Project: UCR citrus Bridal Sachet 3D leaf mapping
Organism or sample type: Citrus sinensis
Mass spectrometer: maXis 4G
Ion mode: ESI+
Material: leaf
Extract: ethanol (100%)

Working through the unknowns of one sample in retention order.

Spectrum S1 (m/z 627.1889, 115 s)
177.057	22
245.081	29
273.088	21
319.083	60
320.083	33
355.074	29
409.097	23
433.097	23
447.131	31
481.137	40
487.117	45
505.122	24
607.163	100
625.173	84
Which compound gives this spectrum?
Tentative composition C28H35O16+.
Possible structures for C28H34O16 [M+H]+ (probability): COc1ccc(C2Oc3cc(OC4OC(CO)C(O)C(O)C4OC4OC(C)C(O)C(O)C4O)cc(O)c3C(=O)C2O)cc1O (0.17); COc1cc(O)c(C2CC(=O)c3c(O)cc(OC4OC(COC5OC(C)C(O)C(O)C5O)C(O)C(O)C4O)cc3O2)cc1O (0.08); COc1ccc(C=CC(=O)c2c(O)cc(OC3OC(COC4OC(O)C(O)C(O)C4O)C(O)C(O)C3O)cc2OC)cc1O (0.04); something else (0.71)
Peaks: 505.122: C20H25O15+; 433.097: C17H21O13+; 409.097: C15H21O13+; 273.088: C19H13O2+; 245.081: C14H13O4+

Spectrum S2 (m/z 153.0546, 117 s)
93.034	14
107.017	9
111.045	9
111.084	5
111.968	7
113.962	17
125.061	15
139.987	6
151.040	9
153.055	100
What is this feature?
C8H9O3+; most likely C8H8O3 as [M+H]+. No structure assigned.

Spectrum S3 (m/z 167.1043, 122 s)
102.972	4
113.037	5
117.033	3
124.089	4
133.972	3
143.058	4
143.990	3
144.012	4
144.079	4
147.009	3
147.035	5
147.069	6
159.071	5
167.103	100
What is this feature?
Tentative composition C6H11N6+. A better scan would help confirm this.

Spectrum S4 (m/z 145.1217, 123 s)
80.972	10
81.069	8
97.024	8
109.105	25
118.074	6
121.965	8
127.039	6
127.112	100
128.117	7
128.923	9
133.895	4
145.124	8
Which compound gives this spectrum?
C8H17O2+; most likely C8H16O2 as [M+H]+. No structure assigned. A better scan would help confirm this.
Peaks: 127.112: C8H15O+ (loss of H2O); 81.069: C6H9+ (loss of C2H8O2)

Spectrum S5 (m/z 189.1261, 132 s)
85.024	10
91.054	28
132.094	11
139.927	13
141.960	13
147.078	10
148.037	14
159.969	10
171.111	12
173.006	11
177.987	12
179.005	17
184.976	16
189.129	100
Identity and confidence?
Mass differences fit C3H6 to 147.078.

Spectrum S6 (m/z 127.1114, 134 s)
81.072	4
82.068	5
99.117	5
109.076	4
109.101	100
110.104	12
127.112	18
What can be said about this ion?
C8H15O+; most likely C8H14O as [M+H]+. No structure assigned. A better scan would help confirm this.
Peaks: 127.112: precursor; 109.101: C8H13+ (loss of H2O); 99.117: C7H15+ (loss of CO)

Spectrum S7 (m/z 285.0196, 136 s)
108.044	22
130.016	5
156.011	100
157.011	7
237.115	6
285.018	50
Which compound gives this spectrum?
[M+H]+ of C10H9ClN4O2S, probably Sulfachloropyridazine, Nc1ccc(S(=O)(=O)Nc2ccc(Cl)nn2)cc1.
Possible structures for C10H9ClN4O2S [M+H]+ (probability): Sulfachloropyridazine, Nc1ccc(S(=O)(=O)Nc2ccc(Cl)nn2)cc1 (0.88); Sulfaclozine, Nc1ccc(S(=O)(=O)Nc2cncc(Cl)n2)cc1 (0.04); something else (0.08)
Peaks: 285.018: precursor; 156.011: C6H6NO2S+; 130.016: C4H5ClN3+; 108.044: C6H6NO+

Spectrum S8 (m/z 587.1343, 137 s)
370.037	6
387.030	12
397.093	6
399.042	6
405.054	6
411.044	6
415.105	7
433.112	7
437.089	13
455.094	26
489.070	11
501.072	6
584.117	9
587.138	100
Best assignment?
Tentative composition C26H28NaO14+.
Peaks: 587.138: precursor; 455.094: C21H20NaO10+; 405.054: C20H14NaO8+

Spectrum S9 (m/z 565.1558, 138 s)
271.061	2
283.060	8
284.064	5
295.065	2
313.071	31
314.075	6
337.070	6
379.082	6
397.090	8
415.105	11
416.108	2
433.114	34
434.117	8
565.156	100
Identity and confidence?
Tentatively O=c1cc(-c2ccc(O)cc2)oc2c(C3OC(CO)C(O)C(O)C3OC3OC(CO)C(O)C3O)c(O)cc(O)c12 or a related isomer (C26H28O14, [M+H]+).
Possible structures for C26H28O14 [M+H]+ (probability): Isovitexin 2''-O-arabinoside, O=c1cc(-c2ccc(O)cc2)oc2cc(O)c(C3OC(CO)C(O)C(O)C3OC3OCC(O)C(O)C3O)c(O)c12 (0.10); O=c1cc(-c2ccc(O)cc2)oc2c(C3OC(CO)C(O)C(O)C3OC3OCC(O)C(O)C3O)c(O)cc(O)c12 (0.06); O=c1cc(-c2ccc(O)cc2)oc2c(C3OC(CO)C(O)C(O)C3OC3OC(CO)C(O)C3O)c(O)cc(O)c12 (0.04); something else (0.80)
Peaks: 565.156: precursor; 433.114: C21H21O10+; 415.105: C14H23O14+; 397.090: C21H17O8+; 337.070: C19H13O6+; 313.071: C17H13O6+; 295.065: C10H15O10+; 283.060: C16H11O5+; 271.061: C15H11O5+

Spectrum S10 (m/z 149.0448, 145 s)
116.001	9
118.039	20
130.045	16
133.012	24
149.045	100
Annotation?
Tentative composition C5H9O5+. A better scan would help confirm this.

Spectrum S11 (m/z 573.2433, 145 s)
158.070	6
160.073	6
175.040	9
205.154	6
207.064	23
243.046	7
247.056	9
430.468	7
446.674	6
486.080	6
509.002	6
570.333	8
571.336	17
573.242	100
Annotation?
Tentative composition C29H37N2O10+. A better scan would help confirm this.
Peaks: 573.242: precursor; 247.056: C8H11N2O7+; 243.046: C5H11N2O9+; 207.064: C11H11O4+; 205.154: C9H21N2O3+

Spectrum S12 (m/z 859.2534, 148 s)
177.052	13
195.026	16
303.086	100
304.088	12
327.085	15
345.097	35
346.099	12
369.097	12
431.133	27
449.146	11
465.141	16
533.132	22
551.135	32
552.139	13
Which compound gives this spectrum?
C37H47O23+; most likely C37H46O23 as [M+H]+. No structure assigned.
Peaks: 551.135: C25H27O14+; 431.133: C22H23O9+; 369.097: C20H17O7+; 345.097: C18H17O7+; 327.085: C18H15O6+; 303.086: C16H15O6+; 195.026: C9H7O5+

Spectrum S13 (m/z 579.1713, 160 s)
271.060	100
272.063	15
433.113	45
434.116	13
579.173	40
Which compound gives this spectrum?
Tentatively Isorhoifolin, CC1OC(OCC2OC(Oc3cc(O)c4c(=O)cc(-c5ccc(O)cc5)oc4c3)C(O)C(O)C2O)C(O)C(O)C1O or a related isomer (C27H30O14, [M+H]+).
Possible structures for C27H30O14 [M+H]+ (probability): Isorhoifolin, CC1OC(OCC2OC(Oc3cc(O)c4c(=O)cc(-c5ccc(O)cc5)oc4c3)C(O)C(O)C2O)C(O)C(O)C1O (0.68); something else (0.32)
Peaks: 579.173: precursor; 433.113: C21H21O10+; 271.060: C15H11O5+

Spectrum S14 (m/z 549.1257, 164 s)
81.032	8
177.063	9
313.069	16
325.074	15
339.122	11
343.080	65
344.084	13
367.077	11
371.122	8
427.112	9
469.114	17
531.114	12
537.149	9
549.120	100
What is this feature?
Tentative composition C25H25O14+.
Peaks: 549.120: precursor; 531.114: C25H23O13+ (loss of H2O); 469.114: C24H21O10+ (loss of CH4O4); 367.077: C20H15O7+; 343.080: C18H15O7+; 339.122: C20H19O5+; 325.074: C11H17O11+; 313.069: C17H13O6+; 81.032: C5H5O+

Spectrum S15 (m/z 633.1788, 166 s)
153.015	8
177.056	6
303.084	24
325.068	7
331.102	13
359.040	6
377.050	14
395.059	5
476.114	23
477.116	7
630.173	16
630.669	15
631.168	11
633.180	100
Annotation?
Likely COc1cc(C2CC(=O)c3c(O)cc(OC4OC(CO)C(O)C(O)C4OC4OC(C)C(O)C(O)C4O)cc3O2)ccc1O or a close isomer (C28H34O15, [M+Na]+).
Possible structures for C28H34O15 [M+Na]+ (probability): Hesperidin, COc1ccc(C2CC(=O)c3c(O)cc(OC4OC(COC5OC(C)C(O)C(O)C5O)C(O)C(O)C4O)cc3O2)cc1O (0.30); Neohesperidin, COc1ccc(C2CC(=O)c3c(O)cc(OC4OC(CO)C(O)C(O)C4OC4OC(C)C(O)C(O)C4O)cc3O2)cc1O (0.09); Clematin, COc1cc(C2CC(=O)c3c(O)cc(OC4OC(COC5OC(C)C(O)C(O)C5O)C(O)C(O)C4O)cc3O2)ccc1O (0.07); COc1cc(C2CC(=O)c3c(O)cc(OC4OC(CO)C(O)C(O)C4OC4OC(C)C(O)C(O)C4O)cc3O2)ccc1O (0.05); COc1ccc(C=CC(=O)c2c(O)cc(OC3OC(CO)C(O)C(O)C3OC3OC(C)C(O)C(O)C3O)cc2O)cc1O (0.04); something else (0.45)
Peaks: 633.180: precursor; 153.015: C5H6NaO4+
